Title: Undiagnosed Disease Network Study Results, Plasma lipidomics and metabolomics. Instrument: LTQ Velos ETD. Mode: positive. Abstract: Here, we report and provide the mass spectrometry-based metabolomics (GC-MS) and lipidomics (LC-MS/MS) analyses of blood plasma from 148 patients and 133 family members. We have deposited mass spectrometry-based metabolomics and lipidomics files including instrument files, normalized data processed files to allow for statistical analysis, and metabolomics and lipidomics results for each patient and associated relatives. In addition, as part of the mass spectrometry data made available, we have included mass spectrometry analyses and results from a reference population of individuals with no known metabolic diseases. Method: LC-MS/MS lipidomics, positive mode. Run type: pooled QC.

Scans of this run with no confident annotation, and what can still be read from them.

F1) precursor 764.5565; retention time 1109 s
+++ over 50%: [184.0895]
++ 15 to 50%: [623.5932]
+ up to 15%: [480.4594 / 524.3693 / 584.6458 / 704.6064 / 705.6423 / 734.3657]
Best ion formula, uncertain: C44H79NO7P+.

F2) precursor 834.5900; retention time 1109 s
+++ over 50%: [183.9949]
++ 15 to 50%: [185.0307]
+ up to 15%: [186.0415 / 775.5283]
A weak lead: PC 40:7, C48H82NO8P, [M+H]+. The selected precursor is its M+2 isotope peak. (p = 0.51)

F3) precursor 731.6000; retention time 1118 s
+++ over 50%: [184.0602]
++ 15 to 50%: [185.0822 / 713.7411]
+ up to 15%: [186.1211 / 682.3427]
Best ion formula, uncertain: C41H84N2O6P+. This scan alone may not settle the call.

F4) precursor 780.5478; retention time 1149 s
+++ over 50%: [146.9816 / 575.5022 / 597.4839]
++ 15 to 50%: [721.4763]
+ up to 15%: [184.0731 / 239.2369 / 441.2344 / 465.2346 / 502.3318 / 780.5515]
Ion C42H80NNaO8P+, likely [M+Na]+ of C42H80NO8P; structure open. Likely class: Glycerophospholipids. (p = 0.83).
Peaks:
- 146.9816: C2H5NaO4P+
- 465.2346: C23H39NaO6P+
- 721.4763: C39H71NaO8P+ (loss of C3H9N)
- 780.5515: C42H80NNaO8P+ (precursor)

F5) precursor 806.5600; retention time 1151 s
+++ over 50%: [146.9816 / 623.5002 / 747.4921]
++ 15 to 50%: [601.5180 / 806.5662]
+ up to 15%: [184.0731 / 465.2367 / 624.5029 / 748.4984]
Best ion formula, uncertain: C44H82NNaO8P+. Likely class: Glycerophospholipids. (p = 0.74).
Peaks:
- 146.9816: C2H5NaO4P+
- 747.4921: C41H73NaO8P+ (loss of C3H9N)
- 806.5662: C44H82NNaO8P+ (precursor)

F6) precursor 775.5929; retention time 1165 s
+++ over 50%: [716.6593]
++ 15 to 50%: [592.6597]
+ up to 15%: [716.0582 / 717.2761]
Best ion formula, uncertain: C42H84N2O8P+. This scan alone may not settle the call. Much of the strong signal is not assigned to this ion.

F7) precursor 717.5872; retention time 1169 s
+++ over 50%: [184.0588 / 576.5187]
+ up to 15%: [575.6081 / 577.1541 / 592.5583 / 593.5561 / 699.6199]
Best ion formula, uncertain: C40H82N2O6P+. This scan alone may not settle the call.

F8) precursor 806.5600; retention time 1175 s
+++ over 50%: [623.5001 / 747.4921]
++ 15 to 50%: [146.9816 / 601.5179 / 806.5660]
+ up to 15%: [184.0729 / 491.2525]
Likely the lipid PC 36:3 (C44H82NO8P, [M+Na]+). (p = 0.83).
Peaks:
- 146.9816: C2H5NaO4P+
- 747.4921: C41H73NaO8P+ (loss of C3H9N)
- 806.5660: C44H82NNaO8P+ (precursor)

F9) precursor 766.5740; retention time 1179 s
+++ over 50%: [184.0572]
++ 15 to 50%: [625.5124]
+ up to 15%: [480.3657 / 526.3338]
Best ion formula, uncertain: C44H81NO7P+. This scan alone may not settle the call.

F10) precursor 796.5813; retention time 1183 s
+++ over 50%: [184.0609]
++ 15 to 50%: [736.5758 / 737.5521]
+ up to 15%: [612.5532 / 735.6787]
Best ion formula, uncertain: C45H83NO8P+.
Peaks:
- 184.0609: C8H10NO4+
- 736.5758: C44H81O6P+•

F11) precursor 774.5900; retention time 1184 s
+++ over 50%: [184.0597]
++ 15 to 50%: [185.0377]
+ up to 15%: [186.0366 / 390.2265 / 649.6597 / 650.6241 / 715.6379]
Best ion formula, uncertain: C43H83NO8P+. The selected precursor is its M+2 isotope peak. (p = 0.52)

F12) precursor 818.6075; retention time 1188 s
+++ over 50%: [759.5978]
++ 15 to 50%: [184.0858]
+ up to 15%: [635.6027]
Best ion formula, uncertain: C48H85NO7P+. This scan alone may not settle the call.

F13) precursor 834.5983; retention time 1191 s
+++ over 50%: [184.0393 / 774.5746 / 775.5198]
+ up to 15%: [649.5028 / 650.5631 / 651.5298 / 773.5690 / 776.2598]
Best ion formula, uncertain: C48H85NO8P+. This scan alone may not settle the call. (p = 0.79).
Peaks:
- 184.0393: C11H6NO2+
- 651.5298: C36H76O7P+
- 774.5746: C46H81NO6P+ (loss of C2H4O2)

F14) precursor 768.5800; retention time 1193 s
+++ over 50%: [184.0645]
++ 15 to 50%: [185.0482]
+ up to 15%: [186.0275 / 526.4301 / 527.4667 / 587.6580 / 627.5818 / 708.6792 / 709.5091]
Best ion formula, uncertain: C44H81NO7P+. The selected precursor is its M+2 isotope peak. (p = 0.52)

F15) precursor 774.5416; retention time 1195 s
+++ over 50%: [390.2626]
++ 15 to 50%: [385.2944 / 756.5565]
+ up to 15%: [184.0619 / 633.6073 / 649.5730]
Best ion formula, uncertain: C45H77NO7P+. This scan alone may not settle the call. (p = 0.74).
Peaks:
- 390.2626: C23H36NO4+

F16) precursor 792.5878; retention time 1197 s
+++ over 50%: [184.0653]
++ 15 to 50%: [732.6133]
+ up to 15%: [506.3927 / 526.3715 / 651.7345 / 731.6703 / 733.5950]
Best ion formula, uncertain: C46H83NO7P+. (p = 0.81)

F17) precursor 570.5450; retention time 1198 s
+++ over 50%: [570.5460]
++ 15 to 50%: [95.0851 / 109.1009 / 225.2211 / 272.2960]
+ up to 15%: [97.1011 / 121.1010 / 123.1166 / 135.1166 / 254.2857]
Best ion formula, uncertain: C35H72NO4+. This scan alone may not settle the call. (p = 0.64).
Peaks:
- 95.0851: C7H11+
- 97.1011: C7H13+
- 109.1009: C8H13+
- 121.1010: C9H13+
- 123.1166: C9H15+
- 135.1166: C10H15+
- 225.2211: C15H29O+
- 570.5460: C35H72NO4+ (precursor)

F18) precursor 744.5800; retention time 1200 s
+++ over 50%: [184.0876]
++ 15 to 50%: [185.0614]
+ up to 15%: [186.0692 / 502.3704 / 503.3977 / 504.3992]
A weak lead: PC O-34:3, C42H80NO7P, [M+H]+. The selected precursor is its M+2 isotope peak. (p = 0.50)

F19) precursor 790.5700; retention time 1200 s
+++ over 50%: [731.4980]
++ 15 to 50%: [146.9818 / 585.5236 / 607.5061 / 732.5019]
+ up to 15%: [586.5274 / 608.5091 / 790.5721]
Ion C44H82NNaO7P+, likely [M+Na]+ of C44H82NO7P; structure open. Likely class: Glycerophospholipids. (p = 0.73).
Peaks:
- 146.9818: C2H5NaO4P+
- 585.5236: C39H69O3+
- 731.4980: C41H73NaO7P+ (loss of C3H9N)
- 790.5721: C44H82NNaO7P+ (precursor)

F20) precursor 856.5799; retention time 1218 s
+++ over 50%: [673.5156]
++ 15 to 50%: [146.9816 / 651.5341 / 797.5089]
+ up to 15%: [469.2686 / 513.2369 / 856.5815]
A weak lead: PC 40:6, C48H84NO8P, [M+Na]+. (p = 0.61).
Peaks:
- 146.9816: C2H5NaO4P+
- 513.2369: C27H39NaO6P+
- 651.5341: C43H71O4+
- 797.5089: C45H75NaO8P+ (loss of C3H9N)
- 856.5815: C48H84NNaO8P+ (precursor)

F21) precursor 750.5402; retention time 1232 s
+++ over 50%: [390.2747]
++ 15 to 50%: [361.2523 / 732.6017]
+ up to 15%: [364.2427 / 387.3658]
Best ion formula, uncertain: C43H77NO7P+. Likely class: Glycerophospholipids. (p = 0.84).
Peaks:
- 361.2523: C26H33O+
- 390.2747: C20H41NO4P+

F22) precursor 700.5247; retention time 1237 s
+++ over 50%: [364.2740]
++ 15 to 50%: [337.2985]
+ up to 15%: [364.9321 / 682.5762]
Best ion formula, uncertain: C39H75NO7P+. (p = 0.66)

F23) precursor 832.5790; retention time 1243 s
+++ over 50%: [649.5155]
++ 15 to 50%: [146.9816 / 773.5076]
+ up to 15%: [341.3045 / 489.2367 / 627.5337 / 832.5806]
A weak lead: PC 38:4, C46H84NO8P, [M+Na]+. (p = 0.50).
Peaks:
- 146.9816: C2H5NaO4P+
- 341.3045: C21H41O3+
- 489.2367: C25H39NaO6P+
- 773.5076: C43H75NaO8P+ (loss of C3H9N)
- 832.5806: C46H84NNaO8P+ (precursor)

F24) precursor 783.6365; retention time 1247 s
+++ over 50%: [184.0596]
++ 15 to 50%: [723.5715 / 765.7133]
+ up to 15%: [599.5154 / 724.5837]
Best ion formula, uncertain: C45H88N2O6P+. This scan alone may not settle the call.

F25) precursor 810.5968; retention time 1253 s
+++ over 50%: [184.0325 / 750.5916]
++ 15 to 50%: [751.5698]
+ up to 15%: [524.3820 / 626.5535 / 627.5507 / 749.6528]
Ion formula C46H85NO8P+; adduct and structure open. This scan alone may not settle the call.

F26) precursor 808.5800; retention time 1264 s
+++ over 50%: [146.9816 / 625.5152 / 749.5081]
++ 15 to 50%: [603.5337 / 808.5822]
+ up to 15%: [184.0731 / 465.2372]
Best ion formula, uncertain: C44H84NNaO8P+. Likely class: Glycerophospholipids. (p = 0.64).
Peaks:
- 146.9816: C2H5NaO4P+
- 749.5081: C41H75NaO8P+ (loss of C3H9N)
- 808.5822: C44H84NNaO8P+ (precursor)

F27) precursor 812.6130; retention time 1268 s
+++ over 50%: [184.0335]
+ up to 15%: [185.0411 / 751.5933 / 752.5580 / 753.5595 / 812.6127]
Ion formula C46H87NO8P+; adduct and structure open. This scan alone may not settle the call.

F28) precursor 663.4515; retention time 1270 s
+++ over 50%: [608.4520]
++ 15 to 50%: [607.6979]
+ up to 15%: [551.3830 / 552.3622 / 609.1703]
Ion formula C42H64O4P+; adduct and structure open. This scan alone may not settle the call. Much of the strong signal is not assigned to this ion.

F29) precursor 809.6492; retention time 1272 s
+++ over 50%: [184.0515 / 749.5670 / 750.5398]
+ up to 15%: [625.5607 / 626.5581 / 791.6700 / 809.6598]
A weak lead: SM 42:4;O2, C47H89N2O6P, [M+H]+. This scan alone may not settle the call. (p = 0.68).
Peaks:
- 749.5670: C44H80NO6P+•
- 809.6598: C47H90N2O6P+ (precursor)

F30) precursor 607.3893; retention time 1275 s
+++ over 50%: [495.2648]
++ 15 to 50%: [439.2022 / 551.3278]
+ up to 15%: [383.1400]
Ion C38H56O4P+, likely [M+H]+ of C38H55O4P; structure open. Likely class: Organic phosphoric acids and derivatives. (p = 0.88).
Peaks:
- 439.2022: C26H32O4P+
- 495.2648: C30H40O4P+
- 551.3278: C34H48O4P+ (loss of C4H8)
Possible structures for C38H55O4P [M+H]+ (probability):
- CC(C)(C)c1ccc(OP(=O)(Oc2ccc(C(C)(C)C)cc2C(C)(C)C)Oc2ccc(C(C)(C)C)cc2C(C)(C)C)cc1 (in silico) (0.16)
- (2-tert-butylphenyl) bis(2,4-ditert-butylphenyl) phosphate, CC(C)(C)c1ccc(OP(=O)(Oc2ccccc2C(C)(C)C)Oc2ccc(C(C)(C)C)cc2C(C)(C)C)c(C(C)(C)C)c1 (0.04)
- something else (0.80)
